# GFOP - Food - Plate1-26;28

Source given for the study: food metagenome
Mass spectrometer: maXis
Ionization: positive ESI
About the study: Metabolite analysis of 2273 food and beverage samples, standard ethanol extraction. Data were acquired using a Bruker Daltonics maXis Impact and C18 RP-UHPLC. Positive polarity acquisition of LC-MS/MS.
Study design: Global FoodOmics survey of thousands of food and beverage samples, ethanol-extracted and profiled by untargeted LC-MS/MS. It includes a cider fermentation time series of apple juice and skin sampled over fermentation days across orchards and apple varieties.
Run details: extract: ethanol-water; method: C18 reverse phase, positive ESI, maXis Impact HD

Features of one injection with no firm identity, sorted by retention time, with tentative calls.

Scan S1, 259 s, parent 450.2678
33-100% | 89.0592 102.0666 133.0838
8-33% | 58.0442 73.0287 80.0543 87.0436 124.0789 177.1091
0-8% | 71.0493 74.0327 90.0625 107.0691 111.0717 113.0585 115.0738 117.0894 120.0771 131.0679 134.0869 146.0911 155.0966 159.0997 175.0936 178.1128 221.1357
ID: By mass alone: 89.0592 C4H9O2+, 87.0436 C4H7O2+, 73.0287 C3H5O2+. Often a marker: 89.0592 (polyethylene glycol unit); isomers are possible.

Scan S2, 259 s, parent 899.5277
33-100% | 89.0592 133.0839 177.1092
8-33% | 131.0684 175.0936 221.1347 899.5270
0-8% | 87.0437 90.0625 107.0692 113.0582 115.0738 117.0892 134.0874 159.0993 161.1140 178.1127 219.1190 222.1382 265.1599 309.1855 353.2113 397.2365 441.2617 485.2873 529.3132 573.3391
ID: By mass alone: 89.0592 C4H9O2+, 87.0437 C4H7O2+. Often a marker: 89.0592 (polyethylene glycol unit); isomers are possible.

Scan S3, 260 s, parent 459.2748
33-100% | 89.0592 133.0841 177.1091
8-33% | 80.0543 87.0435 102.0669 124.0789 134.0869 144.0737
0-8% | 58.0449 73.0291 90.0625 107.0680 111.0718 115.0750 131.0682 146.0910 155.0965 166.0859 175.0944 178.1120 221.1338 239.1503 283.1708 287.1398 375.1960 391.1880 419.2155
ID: By mass alone: 89.0592 C4H9O2+, 87.0435 C4H7O2+, 73.0291 C3H5O2+. Often a marker: 89.0592 (polyethylene glycol unit); isomers are possible.

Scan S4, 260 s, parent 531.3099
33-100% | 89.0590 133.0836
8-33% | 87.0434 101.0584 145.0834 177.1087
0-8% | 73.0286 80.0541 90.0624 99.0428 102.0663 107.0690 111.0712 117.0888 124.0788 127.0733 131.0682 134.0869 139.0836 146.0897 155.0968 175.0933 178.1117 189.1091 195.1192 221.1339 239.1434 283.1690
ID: By mass alone: 89.0590 C4H9O2+, 87.0434 C4H7O2+. Often a marker: 89.0590 (polyethylene glycol unit); isomers are possible.

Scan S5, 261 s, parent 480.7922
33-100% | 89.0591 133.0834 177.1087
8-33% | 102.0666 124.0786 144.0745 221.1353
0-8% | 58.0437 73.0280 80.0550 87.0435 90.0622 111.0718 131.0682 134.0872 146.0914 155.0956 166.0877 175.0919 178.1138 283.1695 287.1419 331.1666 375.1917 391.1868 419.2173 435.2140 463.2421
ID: By mass alone: 89.0591 C4H9O2+, 87.0435 C4H7O2+. Often a marker: 89.0591 (polyethylene glycol unit); isomers are possible.

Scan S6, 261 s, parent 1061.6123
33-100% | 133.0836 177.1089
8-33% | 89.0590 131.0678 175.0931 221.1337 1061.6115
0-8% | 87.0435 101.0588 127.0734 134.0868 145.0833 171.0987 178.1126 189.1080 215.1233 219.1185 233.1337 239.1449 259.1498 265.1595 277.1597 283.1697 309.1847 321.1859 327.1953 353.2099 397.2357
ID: By mass alone: 89.0590 C4H9O2+, 87.0435 C4H7O2+. Often a marker: 89.0590 (polyethylene glycol unit); isomers are possible.

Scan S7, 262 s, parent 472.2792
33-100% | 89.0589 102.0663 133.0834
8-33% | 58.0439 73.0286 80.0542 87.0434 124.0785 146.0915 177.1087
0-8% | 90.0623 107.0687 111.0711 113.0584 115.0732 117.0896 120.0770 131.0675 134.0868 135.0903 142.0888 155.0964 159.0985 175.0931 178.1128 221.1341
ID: By mass alone: 89.0589 C4H9O2+, 87.0434 C4H7O2+, 73.0286 C3H5O2+. Often a marker: 89.0589 (polyethylene glycol unit); isomers are possible.

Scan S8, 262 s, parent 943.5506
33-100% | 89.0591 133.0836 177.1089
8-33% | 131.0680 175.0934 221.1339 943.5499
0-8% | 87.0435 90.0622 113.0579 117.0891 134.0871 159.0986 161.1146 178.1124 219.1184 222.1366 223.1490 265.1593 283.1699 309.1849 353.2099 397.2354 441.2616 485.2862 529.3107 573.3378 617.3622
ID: By mass alone: 89.0591 C4H9O2+, 87.0435 C4H7O2+. Often a marker: 89.0591 (polyethylene glycol unit); isomers are possible.
